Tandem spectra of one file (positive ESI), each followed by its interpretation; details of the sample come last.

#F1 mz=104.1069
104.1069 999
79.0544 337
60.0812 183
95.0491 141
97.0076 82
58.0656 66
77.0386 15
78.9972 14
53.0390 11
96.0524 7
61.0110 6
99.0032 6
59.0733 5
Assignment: Composition C5H14NO+; not identified further. It comes off at 1.0 min.

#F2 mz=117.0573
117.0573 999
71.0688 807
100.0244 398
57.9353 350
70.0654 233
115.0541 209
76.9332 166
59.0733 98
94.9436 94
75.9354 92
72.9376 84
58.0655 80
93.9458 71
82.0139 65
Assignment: Unassigned. It comes off at 1.2 min.

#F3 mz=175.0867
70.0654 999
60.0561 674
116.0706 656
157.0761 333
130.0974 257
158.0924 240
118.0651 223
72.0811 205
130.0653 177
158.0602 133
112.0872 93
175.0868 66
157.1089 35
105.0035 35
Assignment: Best ion formula, uncertain: C10H11N2O+. Possibly formed in the source. It comes off at 1.3 min.

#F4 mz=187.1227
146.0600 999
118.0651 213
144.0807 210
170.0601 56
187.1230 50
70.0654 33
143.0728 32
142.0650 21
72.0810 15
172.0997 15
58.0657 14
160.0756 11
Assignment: Composition C12H15N2+; not identified further. Much of the strong signal is not assigned to this ion. It comes off at 1.2 min.

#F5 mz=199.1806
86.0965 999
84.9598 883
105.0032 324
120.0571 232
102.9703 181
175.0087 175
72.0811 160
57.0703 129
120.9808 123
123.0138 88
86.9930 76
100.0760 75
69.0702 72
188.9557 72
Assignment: Composition C11H23N2O+; not identified further. A better scan would help confirm this. Much of the strong signal is not assigned to this ion. It comes off at 1.3 min.

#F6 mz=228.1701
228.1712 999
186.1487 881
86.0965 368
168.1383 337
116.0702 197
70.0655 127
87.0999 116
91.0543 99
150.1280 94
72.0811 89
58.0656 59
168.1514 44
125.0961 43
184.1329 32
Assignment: Best ion formula, uncertain: C11H22N3O2+. It comes off at 1.0 min.
Fragment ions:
m/z 58.0656 C3H8N+ (loss of C8H14N2O2)
m/z 70.0655 C4H8N+ (loss of C7H14N2O2)
m/z 72.0811 C4H10N+ (loss of C7H12N2O2)
m/z 86.0965 C5H12N+ (loss of C6H10N2O2)
m/z 91.0543 C7H7+ (loss of C4H15N3O2)
m/z 116.0702 C5H10NO2+ (loss of C6H12N2)
m/z 125.0961 C8H13O+ (loss of C3H9N3O)
m/z 150.1280 C10H16N+ (loss of CH6N2O2)
m/z 168.1383 C10H18NO+ (loss of CH4N2O)
m/z 186.1487 C10H20NO2+ (loss of CH2N2)
m/z 228.1712 precursor

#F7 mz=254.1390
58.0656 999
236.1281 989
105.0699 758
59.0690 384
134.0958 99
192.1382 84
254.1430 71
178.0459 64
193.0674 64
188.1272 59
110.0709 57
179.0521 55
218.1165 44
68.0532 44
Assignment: Likely formula C13H19NO4 ([M+H]+, ion C13H20NO4+). It comes off at 1.3 min.
Fragment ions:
m/z 58.0656 C3H8N+ (loss of C10H12O4)
m/z 105.0699 C8H9+ (loss of C5H11NO4)
m/z 134.0958 C9H12N+ (loss of C4H8O4)
m/z 188.1272 C9H18NO3+ (loss of C4H2O)
m/z 192.1382 C12H18NO+ (loss of CH2O3)
m/z 236.1281 C13H18NO3+ (loss of H2O)

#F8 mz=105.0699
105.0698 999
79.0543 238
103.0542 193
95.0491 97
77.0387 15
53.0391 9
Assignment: Composition C8H9+; not identified further. It comes off at 1.0 min.

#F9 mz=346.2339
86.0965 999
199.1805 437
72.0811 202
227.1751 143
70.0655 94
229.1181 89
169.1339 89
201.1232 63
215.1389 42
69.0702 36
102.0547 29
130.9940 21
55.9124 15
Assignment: Tentatively Leu-Thr-Ile, CCC(C)C(NC(=O)C(NC(=O)C(N)CC(C)C)C(C)O)C(=O)O or a related isomer (C16H31N3O5, [M+H]+). It comes off at 1.2 min.
Fragment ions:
m/z 70.0655 C4H8N+
m/z 72.0811 C4H10N+
m/z 86.0965 C5H12N+
m/z 169.1339 C9H17N2O+ (loss of C7H15NO4)
m/z 199.1805 C11H23N2O+ (loss of C5H9NO4)
m/z 201.1232 C9H17N2O3+ (loss of C7H15NO2)
m/z 215.1389 C10H19N2O3+ (loss of C6H13NO2)
m/z 227.1751 C12H23N2O2+ (loss of C4H9NO3)
m/z 229.1181 C10H17N2O4+ (loss of C6H15NO)

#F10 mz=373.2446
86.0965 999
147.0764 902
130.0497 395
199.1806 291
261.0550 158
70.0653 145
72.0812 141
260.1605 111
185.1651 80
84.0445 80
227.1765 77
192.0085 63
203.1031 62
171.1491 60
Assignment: Tentatively Ile-Ile-Gln, CCC(C)C(N)C(=O)NC(C(=O)NC(CCC(N)=O)C(=O)O)C(C)CC or a related isomer (C17H32N4O5, [M+H]+). It comes off at 1.2 min.
Structure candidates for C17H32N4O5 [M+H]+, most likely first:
Ile-Ile-Gln, CCC(C)C(N)C(=O)NC(C(=O)NC(CCC(N)=O)C(=O)O)C(C)CC, p=0.11
Ile-Leu-Gln, CCC(C)C(N)C(=O)NC(CC(C)C)C(=O)NC(CCC(N)=O)C(=O)O, p=0.04
Leu-Leu-Gln, CC(C)CC(N)C(=O)NC(CC(C)C)C(=O)NC(CCC(N)=O)C(=O)O, p=0.03
something else, p=0.82
Fragment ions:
m/z 70.0653 C4H8N+
m/z 72.0812 C4H10N+
m/z 84.0445 C4H6NO+
m/z 86.0965 C5H12N+
m/z 130.0497 C5H8NO3+
m/z 147.0764 C5H11N2O3+
m/z 171.1491 C9H19N2O+
m/z 185.1651 C10H21N2O+ (loss of C7H12N2O4)
m/z 199.1806 C11H23N2O+ (loss of C6H10N2O4)
m/z 203.1031 C8H15N2O4+ (loss of C9H18N2O)
m/z 260.1605 C11H22N3O4+ (loss of C6H11NO)

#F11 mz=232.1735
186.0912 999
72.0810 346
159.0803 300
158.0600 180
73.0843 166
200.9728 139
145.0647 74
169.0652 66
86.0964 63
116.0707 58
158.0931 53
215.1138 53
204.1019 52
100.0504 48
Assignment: Composition C11H23N2O3+; not identified further. The selected precursor is its M+1 isotope peak. It comes off at 1.0 min.

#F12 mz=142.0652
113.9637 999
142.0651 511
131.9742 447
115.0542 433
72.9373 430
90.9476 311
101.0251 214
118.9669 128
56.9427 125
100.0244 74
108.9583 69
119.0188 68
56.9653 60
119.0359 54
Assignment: Composition C10H8N+; not identified further. This ion alone may not settle the call. Much of the strong signal is not assigned to this ion. It comes off at 1.2 min.

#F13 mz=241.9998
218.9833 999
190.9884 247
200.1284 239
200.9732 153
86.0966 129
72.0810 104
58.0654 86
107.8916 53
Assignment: Likely inorganic or metal-containing ion. It comes off at 1.1 min.

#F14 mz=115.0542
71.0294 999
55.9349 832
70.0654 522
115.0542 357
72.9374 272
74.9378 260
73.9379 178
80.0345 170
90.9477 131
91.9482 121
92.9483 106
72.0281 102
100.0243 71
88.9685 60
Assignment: Likely inorganic or metal-containing ion. A better scan would help confirm this. It comes off at 1.2 min.

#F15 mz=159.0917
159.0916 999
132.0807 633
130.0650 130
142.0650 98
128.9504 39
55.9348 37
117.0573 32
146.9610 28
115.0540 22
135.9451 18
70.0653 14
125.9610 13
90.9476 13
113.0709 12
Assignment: Likely formula C10H10N2 ([M+H]+, ion C10H11N2+). It comes off at 1.2 min.
Structure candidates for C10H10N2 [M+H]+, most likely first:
1,2,3,4-tetrahydropyrrolo[2,3-b]indole, c1ccc2c3c([nH]c2c1)NCC3, p=0.15
something else, p=0.85
Fragment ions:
m/z 130.0650 C9H8N+ (loss of CH3N)
m/z 132.0807 C9H10N+ (loss of HCN)
m/z 142.0650 C10H8N+ (loss of NH3)
m/z 159.0916 precursor

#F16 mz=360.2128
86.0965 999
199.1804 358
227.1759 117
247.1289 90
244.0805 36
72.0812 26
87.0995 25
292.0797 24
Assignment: Likely formula C16H29N3O6 ([M+H]+, ion C16H30N3O6+). It comes off at 1.2 min.
Structure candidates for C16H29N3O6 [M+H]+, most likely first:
Ile-Ile-Asp, CCC(C)C(N)C(=O)NC(C(=O)NC(CC(=O)O)C(=O)O)C(C)CC, p=0.11
Ile-Leu-Asp, CCC(C)C(N)C(=O)NC(CC(C)C)C(=O)NC(CC(=O)O)C(=O)O, p=0.09
Leu-Ile-Asp, CCC(C)C(NC(=O)C(N)CC(C)C)C(=O)NC(CC(=O)O)C(=O)O, p=0.08
Leu-Leu-Asp, CC(C)CC(N)C(=O)NC(CC(C)C)C(=O)NC(CC(=O)O)C(=O)O, p=0.06
something else, p=0.66
Fragment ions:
m/z 86.0965 C5H12N+
m/z 199.1804 C11H23N2O+ (loss of C5H7NO5)
m/z 227.1759 C12H23N2O2+ (loss of C4H7NO4)
m/z 247.1289 C10H19N2O5+ (loss of C6H11NO)

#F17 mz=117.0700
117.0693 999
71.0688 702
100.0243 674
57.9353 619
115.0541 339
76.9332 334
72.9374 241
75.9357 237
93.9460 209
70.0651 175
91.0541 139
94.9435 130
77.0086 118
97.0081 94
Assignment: Small ions: 115.0541 C9H7+, 91.0541 C7H7+. Possible markers: 91.0541 (benzyl or tropylium). It comes off at 1.3 min.

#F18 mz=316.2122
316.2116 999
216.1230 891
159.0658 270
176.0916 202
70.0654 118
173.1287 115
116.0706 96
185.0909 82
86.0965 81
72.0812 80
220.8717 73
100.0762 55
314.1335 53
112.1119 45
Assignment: [M+H]+ of C16H29NO5; best candidate, uncertain: COC(=O)CCC(=O)OCCN1C(C)(C)CC(O)CC1(C)C. It comes off at 1.1 min.
Structure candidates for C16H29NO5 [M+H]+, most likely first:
COC(=O)CCC(=O)OCCN1C(C)(C)CC(O)CC1(C)C, p=0.55
C=C(CC(=O)OC)OOCCN1C(C)(C)CC(O)CC1(C)C, p=0.04
something else, p=0.41
Fragment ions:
m/z 70.0654 C4H8N+
m/z 72.0812 C4H10N+
m/z 86.0965 C5H12N+
m/z 100.0762 C5H10NO+
m/z 112.1119 C7H14N+
m/z 116.0706 C5H10NO2+
m/z 159.0658 C7H11O4+ (loss of C9H19NO)
m/z 176.0916 C7H14NO4+ (loss of C9H16O)
m/z 216.1230 C10H18NO4+ (loss of C6H12O)
m/z 316.2116 precursor

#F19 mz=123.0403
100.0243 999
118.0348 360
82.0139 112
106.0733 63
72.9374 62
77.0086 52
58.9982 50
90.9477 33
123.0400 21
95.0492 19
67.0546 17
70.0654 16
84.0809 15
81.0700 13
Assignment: Reads as magnesium adduct ion (MgC4H7N2O+). It comes off at 1.3 min.

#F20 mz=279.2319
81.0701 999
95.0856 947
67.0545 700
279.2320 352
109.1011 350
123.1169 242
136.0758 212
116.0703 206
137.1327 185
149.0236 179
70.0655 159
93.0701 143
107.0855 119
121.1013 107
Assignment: Small ions: 137.1327 C10H17+, 123.1169 C9H15+, 121.1013 C9H13+, 109.1011 C8H13+, 107.0855 C8H11+, 95.0856 C7H11+, 93.0701 C7H9+, 81.0701 C6H9+, 70.0655 C4H8N+, 67.0545 C5H7+. Possible markers: 70.0655 (proline immonium). It comes off at 1.1 min.

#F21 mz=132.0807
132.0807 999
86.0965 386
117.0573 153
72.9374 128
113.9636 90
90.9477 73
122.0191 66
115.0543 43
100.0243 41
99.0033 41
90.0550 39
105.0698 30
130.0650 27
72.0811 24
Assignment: Best ion formula, uncertain: C9H10N+. Possibly formed in the source. It comes off at 1.2 min.

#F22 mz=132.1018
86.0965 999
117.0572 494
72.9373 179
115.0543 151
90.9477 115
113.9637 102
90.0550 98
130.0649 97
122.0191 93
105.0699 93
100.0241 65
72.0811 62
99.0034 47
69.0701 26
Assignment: Likely formula C6H13NO2 ([M+H]+, ion C6H14NO2+). It comes off at 1.1 min.

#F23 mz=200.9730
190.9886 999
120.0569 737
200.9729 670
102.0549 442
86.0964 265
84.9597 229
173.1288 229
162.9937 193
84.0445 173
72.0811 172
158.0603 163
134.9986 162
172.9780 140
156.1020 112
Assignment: Reads as calcium adduct ion (CaC8H3NO3+). A better scan would help confirm this. It comes off at 1.0 min.

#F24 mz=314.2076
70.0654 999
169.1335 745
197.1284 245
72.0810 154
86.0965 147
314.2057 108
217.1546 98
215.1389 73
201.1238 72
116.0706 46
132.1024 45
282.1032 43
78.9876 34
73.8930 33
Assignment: [M+H]+ of C15H27N3O4; probably Pro-Val-Val, CC(C)C(NC(=O)C(NC(=O)C1CCCN1)C(C)C)C(=O)O or a near isomer. It comes off at 1.2 min.
Structure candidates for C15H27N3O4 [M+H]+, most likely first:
Pro-Val-Val, CC(C)C(NC(=O)C(NC(=O)C1CCCN1)C(C)C)C(=O)O, p=0.73
something else, p=0.27
Fragment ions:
m/z 70.0654 C4H8N+
m/z 72.0810 C4H10N+
m/z 86.0965 C5H12N+
m/z 116.0706 C5H10NO2+ (loss of C10H18N2O2)
m/z 132.1024 C6H14NO2+ (loss of C9H14N2O2)
m/z 169.1335 C9H17N2O+ (loss of C6H11NO3)
m/z 197.1284 C10H17N2O2+ (loss of C5H11NO2)
m/z 201.1238 C9H17N2O3+ (loss of C6H11NO)
m/z 215.1389 C10H19N2O3+ (loss of C5H9NO)
m/z 217.1546 C10H21N2O3+ (loss of C5H7NO)
m/z 314.2057 precursor

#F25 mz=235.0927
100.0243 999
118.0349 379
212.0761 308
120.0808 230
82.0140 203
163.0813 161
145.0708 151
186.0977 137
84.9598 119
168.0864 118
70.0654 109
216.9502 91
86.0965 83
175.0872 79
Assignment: Small ions: 70.0654 C4H8N+. It comes off at 1.1 min.

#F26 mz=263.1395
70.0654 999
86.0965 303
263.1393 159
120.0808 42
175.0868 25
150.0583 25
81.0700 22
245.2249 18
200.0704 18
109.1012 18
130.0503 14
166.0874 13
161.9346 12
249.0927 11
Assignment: Tentatively Prolylyphenylalanine, O=C(O)C(Cc1ccccc1)NC(=O)C1CCCN1 or a related isomer (C14H18N2O3, [M+H]+). Class: Carboxylic acids and derivatives. It comes off at 1.1 min.
Structure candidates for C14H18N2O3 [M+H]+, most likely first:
Prolylyphenylalanine, O=C(O)C(Cc1ccccc1)NC(=O)C1CCCN1, p=0.51
something else, p=0.49
Fragment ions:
m/z 70.0654 C4H8N+ (loss of C10H11NO3)
m/z 86.0965 C5H12N+ (loss of C9H7NO3)
m/z 120.0808 C8H10N+ (loss of C6H9NO3)
m/z 263.1393 precursor

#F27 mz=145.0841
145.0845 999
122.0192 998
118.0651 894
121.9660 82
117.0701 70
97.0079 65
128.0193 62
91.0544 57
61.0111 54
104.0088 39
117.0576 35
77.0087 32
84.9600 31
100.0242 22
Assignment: Best ion formula, uncertain: C10H10N+. The selected precursor is its M+1 isotope peak. It comes off at 1.1 min.

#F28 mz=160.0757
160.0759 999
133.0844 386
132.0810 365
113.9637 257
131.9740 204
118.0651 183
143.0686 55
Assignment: [M+H]+ of C10H9NO, probably Indole-3-acetaldehyde, O=CCc1c[nH]c2ccccc12. It comes off at 1.3 min.

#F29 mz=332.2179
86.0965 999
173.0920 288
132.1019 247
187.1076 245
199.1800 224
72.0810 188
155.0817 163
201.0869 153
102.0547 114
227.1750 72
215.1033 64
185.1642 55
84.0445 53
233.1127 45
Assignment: Tentatively Leu-Ile-Ser, CCC(C)C(NC(=O)C(N)CC(C)C)C(=O)NC(CO)C(=O)O or a related isomer (C15H29N3O5, [M+H]+). It comes off at 1.0 min.
Fragment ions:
m/z 72.0810 C4H10N+
m/z 84.0445 C4H6NO+
m/z 86.0965 C5H12N+
m/z 102.0547 C4H8NO2+
m/z 132.1019 C6H14NO2+
m/z 155.0817 C7H11N2O2+ (loss of C8H19NO3)
m/z 173.0920 C7H13N2O3+ (loss of C8H17NO2)
m/z 185.1642 C10H21N2O+ (loss of C5H9NO4)
m/z 187.1076 C8H15N2O3+ (loss of C7H15NO2)
m/z 199.1800 C11H23N2O+ (loss of C4H7NO4)
m/z 201.0869 C8H13N2O4+ (loss of C7H17NO)
m/z 215.1033 C9H15N2O4+ (loss of C6H15NO)
m/z 227.1750 C12H23N2O2+ (loss of C3H7NO3)
m/z 233.1127 C9H17N2O5+ (loss of C6H13N)

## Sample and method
Source given for the study: environmental samples
Acquired on: Q Exactive
Method: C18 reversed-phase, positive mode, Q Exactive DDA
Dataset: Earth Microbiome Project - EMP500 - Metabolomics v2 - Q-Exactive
